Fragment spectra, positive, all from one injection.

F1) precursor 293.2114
211.0752[100],99.0808[67] = C6H11O+,275.2049[62],149.0960[50],151.1116[50] = C10H15O+,95.0859[49] = C7H11+
107.0858[47] = C8H11+,293.2157[46],81.0704[43] = C6H9+,123.0805[40]
-> C18H29O3+; most likely C18H28O3 as [M+H]+. No structure assigned. tR 4.3 min.

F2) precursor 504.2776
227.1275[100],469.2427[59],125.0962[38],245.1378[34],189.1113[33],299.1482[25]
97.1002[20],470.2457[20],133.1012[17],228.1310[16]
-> No confident formula. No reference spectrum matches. tR 4.3 min.

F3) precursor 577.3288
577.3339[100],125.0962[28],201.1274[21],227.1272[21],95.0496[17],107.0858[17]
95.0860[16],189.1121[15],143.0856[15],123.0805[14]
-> By mass alone: 143.0856 C11H11+, 107.0858 C8H11+, 95.0860 C7H11+, 95.0496 C6H7O+. No confident formula. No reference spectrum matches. tR 4.3 min.

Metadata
Listed for the study as a whole: Homo sapiens, environmental samples
Acquired on: Orbitrap (Q-Exactive)
Preparation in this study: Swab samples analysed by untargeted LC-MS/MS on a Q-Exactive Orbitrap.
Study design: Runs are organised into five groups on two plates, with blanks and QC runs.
Run details: material: swab
